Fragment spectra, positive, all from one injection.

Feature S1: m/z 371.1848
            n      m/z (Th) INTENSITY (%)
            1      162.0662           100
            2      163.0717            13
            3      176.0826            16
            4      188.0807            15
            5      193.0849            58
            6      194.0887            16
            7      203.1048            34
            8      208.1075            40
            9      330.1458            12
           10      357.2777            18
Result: Likely formula C22H26O5 ([M+H]+, ion C22H27O5+). Confidence 0.89. Eluted at 6.2 min.
Chance of each structure: 7% C=CCc1ccc(OC(C)C(O)c2cc(OC)c(OC)c(OC)c2)c(OC)c1 as [M+H-H2O]+ | 6% C=CCc1cc(OC)c2c(c1)C(C)C(c1cc(OC)c(OC)c(OC)c1)O2 as [M+H]+ (in silico) | 5% C=CCc1cc2c(cc1OC)OC(c1cc(OC)c(OC)c(OC)c1)C2C as [M+H]+ (in silico) | 82% something else
Assigned peaks: 193.0849 = C11H13O3+ | 203.1048 = C13H15O2+

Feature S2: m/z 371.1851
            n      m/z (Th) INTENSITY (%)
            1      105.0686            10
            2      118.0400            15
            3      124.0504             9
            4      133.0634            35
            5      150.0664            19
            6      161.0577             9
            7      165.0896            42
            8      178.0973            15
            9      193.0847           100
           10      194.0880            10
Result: Tentatively C=CCc1cc(OC)c(OC(C)C(O)c2ccc(OC)c(OC)c2)c(OC)c1 (C22H28O6, [M+H-H2O]+). Confidence 0.56. Eluted at 6.4 min.
Chance of each structure for C22H28O6 [M+H-H2O]+: 56% C=CCc1cc(OC)c(OC(C)C(O)c2ccc(OC)c(OC)c2)c(OC)c1 | 11% C=CCc1cc(OC)c(OC(C)C(OC)c2ccc(O)c(OC)c2)c(OC)c1 | 33% something else
Assigned peaks: 105.0686 = C8H9+ | 133.0634 = C9H9O+ | 161.0577 = C10H9O2+ | 165.0896 = C10H13O2+ | 193.0847 = C11H13O3+

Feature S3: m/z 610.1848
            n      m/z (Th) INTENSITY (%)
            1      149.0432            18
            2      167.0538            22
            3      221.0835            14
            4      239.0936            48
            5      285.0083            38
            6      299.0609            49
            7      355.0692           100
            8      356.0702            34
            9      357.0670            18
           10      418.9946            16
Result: Reads as siloxane background ion. Confidence 0.95. Eluted at 11.6 min.

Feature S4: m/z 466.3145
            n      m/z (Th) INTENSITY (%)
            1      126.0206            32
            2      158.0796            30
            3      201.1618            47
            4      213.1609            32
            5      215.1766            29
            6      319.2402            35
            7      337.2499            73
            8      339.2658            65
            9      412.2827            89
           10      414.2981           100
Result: Composition C26H44NO6+; not identified further. Likely class: Steroids and steroid derivatives. Confidence 1.00. Eluted at 4.2 min.
Assigned peaks: 158.0796 = C7H12NO3+ | 201.1618 = C15H21+ | 213.1609 = C16H21+ | 215.1766 = C16H23+ | 319.2402 = C24H31+ | 337.2499 = C24H33O+ | 339.2658 = C24H35O+ | 412.2827 = C26H38NO3+ (3 H2O lost)

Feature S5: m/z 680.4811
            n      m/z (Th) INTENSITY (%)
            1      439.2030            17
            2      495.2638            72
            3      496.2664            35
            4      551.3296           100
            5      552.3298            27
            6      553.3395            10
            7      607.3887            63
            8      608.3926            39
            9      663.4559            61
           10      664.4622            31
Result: Tentative composition C42H67NO4P+. Likely class: Organic phosphoric acids and derivatives. Confidence 0.86. Eluted at 11.8 min.
Assigned peaks: 439.2030 = C26H32O4P+ | 495.2638 = C30H40O4P+ | 553.3395 = C34H50O4P+ | 607.3887 = C38H56O4P+ (C4H11N lost)

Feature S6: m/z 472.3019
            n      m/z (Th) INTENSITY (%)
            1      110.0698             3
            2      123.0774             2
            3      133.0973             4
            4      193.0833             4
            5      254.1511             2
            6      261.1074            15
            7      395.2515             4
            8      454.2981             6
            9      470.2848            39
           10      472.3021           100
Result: Tentative composition C26H43NNaO5+. Eluted at 4.3 min.

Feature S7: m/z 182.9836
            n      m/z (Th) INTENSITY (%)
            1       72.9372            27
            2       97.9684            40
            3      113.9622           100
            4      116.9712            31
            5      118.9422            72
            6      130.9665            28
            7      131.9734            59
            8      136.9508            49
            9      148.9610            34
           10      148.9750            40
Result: Reads as inorganic or metal-containing ion. Confidence 0.80. Eluted at 13.3 min.

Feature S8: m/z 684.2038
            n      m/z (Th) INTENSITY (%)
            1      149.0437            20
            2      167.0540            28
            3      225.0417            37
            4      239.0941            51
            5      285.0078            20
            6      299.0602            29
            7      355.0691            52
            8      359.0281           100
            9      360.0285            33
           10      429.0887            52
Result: Reads as siloxane background ion. Confidence 0.95. Eluted at 12.2 min.

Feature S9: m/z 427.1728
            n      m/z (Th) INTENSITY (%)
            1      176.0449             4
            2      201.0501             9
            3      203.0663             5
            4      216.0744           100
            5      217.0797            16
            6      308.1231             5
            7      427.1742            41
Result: Likely formula C22H28O7 ([M+Na]+, ion C22H28NaO7+). Confidence 0.84. Eluted at 5.8 min.
Chance of each structure for C22H28O7 [M+Na]+: 17% C=CCc1cc(OC)c(OC(C)C(O)c2cc(OC)c(O)c(OC)c2)c(OC)c1 | 12% C=CCc1cc(OC)c(OC(C)C(O)c2cc(O)c(OC)c(OC)c2)c(OC)c1 | 71% something else
Assigned peaks: 201.0501 = C10H10NaO3+

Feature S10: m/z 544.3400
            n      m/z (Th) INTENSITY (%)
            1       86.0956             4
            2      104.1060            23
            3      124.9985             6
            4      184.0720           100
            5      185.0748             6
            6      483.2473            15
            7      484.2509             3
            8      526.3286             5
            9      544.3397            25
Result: Probably LPC 20:4, C28H50NO7P, as [M+H]+. Confidence 0.73. Eluted at 6.7 min.
Assigned peaks: 104.1060 = C5H14NO+ | 124.9985 = C2H6O4P+ | 184.0720 = C5H15NO4P+ | 526.3286 = C28H49NO6P+ (H2O lost) | 544.3397 = C28H51NO7P+ (precursor)

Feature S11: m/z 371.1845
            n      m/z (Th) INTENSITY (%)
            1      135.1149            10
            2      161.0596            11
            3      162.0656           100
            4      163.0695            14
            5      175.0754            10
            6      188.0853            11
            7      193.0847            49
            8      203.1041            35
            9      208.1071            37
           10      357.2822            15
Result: Likely formula C22H26O5 ([M+H]+, ion C22H27O5+). Confidence 0.88. Eluted at 6.2 min.
Chance of each structure: 7% C=CCc1ccc(OC(C)C(O)c2cc(OC)c(OC)c(OC)c2)c(OC)c1 as [M+H-H2O]+ | 6% C=CCc1cc(OC)c2c(c1)C(C)C(c1cc(OC)c(OC)c(OC)c1)O2 as [M+H]+ (in silico) | 5% C=CCc1cc2c(cc1OC)OC(c1cc(OC)c(OC)c(OC)c1)C2C as [M+H]+ (in silico) | 82% something else
Assigned peaks: 135.1149 = C10H15+ | 161.0596 = C10H9O2+ | 175.0754 = C11H11O2+ | 193.0847 = C11H13O3+ | 203.1041 = C13H15O2+

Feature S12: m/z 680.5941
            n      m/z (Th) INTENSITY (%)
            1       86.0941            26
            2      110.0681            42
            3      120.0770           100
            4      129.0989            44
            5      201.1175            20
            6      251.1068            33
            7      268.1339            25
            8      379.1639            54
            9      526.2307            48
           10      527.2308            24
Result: By mass alone: 86.0941 C5H12N+. Often a marker: 86.0941 (leucine or isoleucine immonium); isomers are possible. Formula: undetermined. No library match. Eluted at 3.9 min.

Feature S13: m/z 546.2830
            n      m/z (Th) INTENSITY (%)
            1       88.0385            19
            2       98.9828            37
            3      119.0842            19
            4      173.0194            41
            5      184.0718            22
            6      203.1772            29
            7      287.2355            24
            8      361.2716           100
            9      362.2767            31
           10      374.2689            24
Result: A weak lead: LPS 20:4, C26H44NO9P, [M+H]+. Confidence 0.58. Eluted at 6.6 min.
Assigned peaks: 88.0385 = C3H6NO2+ | 98.9828 = H4O4P+ | 119.0842 = C9H11+ | 173.0194 = C3H10O6P+ | 184.0718 = C5H15NO4P+ | 203.1772 = C15H23+ | 287.2355 = C20H31O+ | 361.2716 = C23H37O3+

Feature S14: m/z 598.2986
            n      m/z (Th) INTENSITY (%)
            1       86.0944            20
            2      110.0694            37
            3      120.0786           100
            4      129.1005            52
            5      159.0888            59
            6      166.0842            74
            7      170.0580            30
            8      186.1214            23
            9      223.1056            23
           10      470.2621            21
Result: By mass alone: 86.0944 C5H12N+. Often a marker: 86.0944 (leucine or isoleucine immonium); isomers are possible. Formula: undetermined. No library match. Eluted at 4.0 min.

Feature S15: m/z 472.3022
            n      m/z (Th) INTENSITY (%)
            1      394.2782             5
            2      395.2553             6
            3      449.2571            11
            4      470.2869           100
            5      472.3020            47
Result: Tentative composition C26H43NNaO5+. Eluted at 5.4 min.

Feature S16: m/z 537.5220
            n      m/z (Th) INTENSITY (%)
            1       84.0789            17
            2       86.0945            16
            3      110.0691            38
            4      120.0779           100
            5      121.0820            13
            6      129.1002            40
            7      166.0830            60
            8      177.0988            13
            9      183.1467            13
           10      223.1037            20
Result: By mass alone: 86.0945 C5H12N+, 84.0789 C5H10N+. Often a marker: 86.0945 (leucine or isoleucine immonium), 84.0789 (lysine or pipecolate immonium); isomers are possible. Formula: undetermined. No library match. Eluted at 4.0 min.

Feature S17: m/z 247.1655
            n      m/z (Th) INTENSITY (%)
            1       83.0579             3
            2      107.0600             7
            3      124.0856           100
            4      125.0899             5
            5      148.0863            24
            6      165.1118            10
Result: Tentative composition C12H19N6+. Confidence 0.74. Eluted at 13.2 min.
Assigned peaks: 107.0600 = C6H7N2+ | 124.0856 = C6H10N3+ | 148.0863 = C8H10N3+ (C4H9N3 lost) | 165.1118 = C8H13N4+ (C4H6N2 lost)

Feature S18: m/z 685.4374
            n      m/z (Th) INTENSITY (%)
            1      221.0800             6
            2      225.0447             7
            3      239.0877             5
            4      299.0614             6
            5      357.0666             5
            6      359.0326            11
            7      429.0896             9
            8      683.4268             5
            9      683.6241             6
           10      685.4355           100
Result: Reads as siloxane background ion. A better scan would help confirm this. Confidence 0.93. Eluted at 12.3 min.

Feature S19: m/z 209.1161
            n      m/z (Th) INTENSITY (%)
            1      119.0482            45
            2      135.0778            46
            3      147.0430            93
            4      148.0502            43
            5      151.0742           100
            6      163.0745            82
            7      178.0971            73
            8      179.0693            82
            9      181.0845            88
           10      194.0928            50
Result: Likely formula C12H16O3 ([M+H]+, ion C12H17O3+). Confidence 0.73. Eluted at 7.1 min.
Chance of each structure for C12H16O3 [M+H]+: 42% Isoelemicin, CC=Cc1cc(OC)c(OC)c(OC)c1 | 17% alpha-Asarone, CC=Cc1cc(OC)c(OC)cc1OC | 41% something else
Assigned peaks: 119.0482 = C8H7O+ (C4H10O2 lost) | 135.0778 = C9H11O+ (C3H6O2 lost) | 147.0430 = C9H7O2+ (C3H10O lost) | 151.0742 = C9H11O2+ (C3H6O lost) | 163.0745 = C10H11O2+ (C2H6O lost) | 179.0693 = C10H11O3+ (C2H6 lost) | 181.0845 = C10H13O3+ (C2H4 lost)

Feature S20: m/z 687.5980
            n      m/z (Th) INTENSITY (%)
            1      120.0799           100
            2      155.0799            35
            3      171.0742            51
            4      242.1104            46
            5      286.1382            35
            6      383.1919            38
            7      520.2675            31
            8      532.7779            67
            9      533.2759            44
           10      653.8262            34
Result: By mass alone: 120.0799 C8H10N+. Often a marker: 120.0799 (phenylalanine immonium); isomers are possible. Formula: undetermined. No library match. Eluted at 3.5 min.

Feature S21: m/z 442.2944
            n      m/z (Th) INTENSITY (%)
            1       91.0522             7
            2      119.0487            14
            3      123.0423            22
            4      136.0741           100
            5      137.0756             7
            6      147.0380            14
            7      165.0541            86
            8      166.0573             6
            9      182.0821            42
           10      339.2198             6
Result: A weak lead: FA 18:3 amide of tyrosine, C27H39NO4, [M+H]+. Confidence 0.69. Eluted at 7.4 min.
Assigned peaks: 91.0522 = C7H7+ | 119.0487 = C8H7O+ | 123.0423 = C7H7O2+ | 136.0741 = C8H10NO+ | 165.0541 = C9H9O3+

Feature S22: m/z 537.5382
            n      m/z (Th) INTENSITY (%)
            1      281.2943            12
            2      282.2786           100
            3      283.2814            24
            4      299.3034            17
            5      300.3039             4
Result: Tentatively N-[2-(hexadecanoylamino)ethyl]hexadecanamide, CCCCCCCCCCCCCCCC(=O)NCCNC(=O)CCCCCCCCCCCCCCC or a related isomer (C34H68N2O2, [M+H]+). Likely class: Fatty Acyls. Confidence 0.68. Eluted at 11.9 min.
Chance of each structure for C34H68N2O2 [M+H]+: 68% N-[2-(hexadecanoylamino)ethyl]hexadecanamide, CCCCCCCCCCCCCCCC(=O)NCCNC(=O)CCCCCCCCCCCCCCC | 32% something else
Assigned peaks: 281.2943 = C18H37N2+ | 282.2786 = C18H36NO+ | 299.3034 = C18H39N2O+

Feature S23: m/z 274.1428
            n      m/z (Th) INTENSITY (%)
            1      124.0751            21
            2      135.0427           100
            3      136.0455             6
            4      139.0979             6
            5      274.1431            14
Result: Likely Piperamide-C5:1, O=C(C=CCCc1ccc2c(c1)OCO2)N1CCCC1 (C16H19NO3, [M+H]+). Likely class: Benzodioxoles. Confidence 0.71. Eluted at 4.6 min.
Chance of each structure for C16H19NO3 [M+H]+: 71% Piperamide-C5:1, O=C(C=CCCc1ccc2c(c1)OCO2)N1CCCC1 | 29% something else
Assigned peaks: 124.0751 = C7H10NO+ | 135.0427 = C8H7O2+ methylenedioxybenzyl or methoxybenzoyl | 274.1431 = C16H20NO3+ (precursor)

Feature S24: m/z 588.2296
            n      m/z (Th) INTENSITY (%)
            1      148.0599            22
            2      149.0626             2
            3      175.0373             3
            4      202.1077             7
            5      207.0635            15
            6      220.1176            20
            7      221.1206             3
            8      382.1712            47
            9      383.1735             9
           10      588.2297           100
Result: Tentative composition C27H34N5O10+. Confidence 0.54. Eluted at 3.5 min.
Chance of each structure for C27H33N5O10 [M+H]+: 10% COc1cc(C=CC(=O)OCC2OC(OCC(C)=CCNc3ncnc4nc[nH]c34)C(O)C(O)C2O)cc(OC)c1O (in silico) | 90% something else
Assigned peaks: 175.0373 = C10H7O3+ | 202.1077 = C10H12N5+ | 588.2297 = C27H34N5O10+ (precursor)

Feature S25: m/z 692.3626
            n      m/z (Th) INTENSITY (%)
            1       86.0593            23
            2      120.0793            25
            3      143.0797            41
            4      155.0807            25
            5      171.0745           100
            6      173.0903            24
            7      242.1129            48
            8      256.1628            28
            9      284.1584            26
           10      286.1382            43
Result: By mass alone: 86.0593 C4H8NO+. Formula: undetermined. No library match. Eluted at 3.6 min.

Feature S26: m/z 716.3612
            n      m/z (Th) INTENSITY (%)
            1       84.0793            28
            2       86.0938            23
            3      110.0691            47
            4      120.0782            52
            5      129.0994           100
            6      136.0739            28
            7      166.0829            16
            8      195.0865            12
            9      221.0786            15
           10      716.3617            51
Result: By mass alone: 84.0793 C5H10N+. Often a marker: 84.0793 (lysine or pipecolate immonium); isomers are possible. Formula: undetermined. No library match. Eluted at 4.0 min.

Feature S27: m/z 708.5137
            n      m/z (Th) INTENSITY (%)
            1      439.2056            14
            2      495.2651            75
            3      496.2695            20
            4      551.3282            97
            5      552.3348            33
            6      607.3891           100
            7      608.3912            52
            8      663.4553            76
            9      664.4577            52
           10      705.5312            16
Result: Losses from the precursor: C2H7N to 663.4553. Tentative formulas, best first: C37H75NO9P+ 0.26. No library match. Eluted at 11.7 min.

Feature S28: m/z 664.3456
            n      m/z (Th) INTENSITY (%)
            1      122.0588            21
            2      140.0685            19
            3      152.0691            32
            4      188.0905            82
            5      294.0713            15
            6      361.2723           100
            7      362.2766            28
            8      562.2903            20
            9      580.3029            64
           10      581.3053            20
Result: Likely formula C31H54NO12P ([M+H]+, ion C31H55NO12P+). Confidence 0.81. Eluted at 6.5 min.
Chance of each structure for C31H54NO12P [M+H]+: 13% CCCCCC=CCC=CCC=CCC=CCCCC(=O)OC(CO)COP(=O)(O)OCCNCC1(O)OCC(O)C(O)C1O (in silico) | 6% CCCCCC=CCC=CCC=CCC=CCCCC(=O)OCC(O)COP(=O)(O)OCCNCC1(O)OCC(O)C(O)C1O (in silico) | 81% something else
Assigned peaks: 122.0588 = C7H8NO+ | 140.0685 = C7H10NO2+ | 152.0691 = C8H10NO2+ | 188.0905 = C8H14NO4+ | 361.2723 = C23H37O3+

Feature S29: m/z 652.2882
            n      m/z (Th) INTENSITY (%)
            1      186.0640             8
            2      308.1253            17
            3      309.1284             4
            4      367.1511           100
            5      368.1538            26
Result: Tentative formulas, best first: C39H42NO8+ 0.18. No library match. Eluted at 5.7 min.

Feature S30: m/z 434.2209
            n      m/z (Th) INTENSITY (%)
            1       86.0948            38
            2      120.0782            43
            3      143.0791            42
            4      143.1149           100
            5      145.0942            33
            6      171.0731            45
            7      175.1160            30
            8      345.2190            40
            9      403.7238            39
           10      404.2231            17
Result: By mass alone: 145.0942 C6H13N2O2+, 86.0948 C5H12N+. Often a marker: 86.0948 (leucine or isoleucine immonium); isomers are possible. Formula: undetermined. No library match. Eluted at 3.5 min.

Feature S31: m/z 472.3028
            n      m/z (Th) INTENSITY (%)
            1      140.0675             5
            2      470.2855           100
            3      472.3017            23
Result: Tentative composition C26H43NNaO5+. A better scan would help confirm this. Eluted at 4.4 min.

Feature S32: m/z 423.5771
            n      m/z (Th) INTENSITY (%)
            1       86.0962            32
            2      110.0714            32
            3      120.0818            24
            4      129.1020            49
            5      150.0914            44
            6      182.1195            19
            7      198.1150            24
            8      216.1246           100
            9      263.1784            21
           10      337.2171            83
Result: By mass alone: 86.0962 C5H12N+. Often a marker: 86.0962 (leucine or isoleucine immonium); isomers are possible. Formula: undetermined. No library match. Eluted at 3.8 min.

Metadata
Source given for the study: food metagenome
Instrument: maXis
Material: food
Method: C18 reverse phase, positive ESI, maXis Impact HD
Extract: ethanol-water
Data set: GFOP - Food - Plate1-26;28
Keywords: Food, Global FoodOmics, GFOP, Beverage
Repository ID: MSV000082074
